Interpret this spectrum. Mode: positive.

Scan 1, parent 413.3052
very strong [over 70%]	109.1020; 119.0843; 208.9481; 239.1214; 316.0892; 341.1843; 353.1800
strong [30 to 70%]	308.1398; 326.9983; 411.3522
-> Ion formula probably C27H41O3+. RT = 466 s

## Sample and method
Organism or sample type: Acropora yongei
Instrument: maXis
Extract: 70% methanol
Material: coral tissue extract
Method: C18 UPLC, positive ESI, maXis Q-TOF
Project: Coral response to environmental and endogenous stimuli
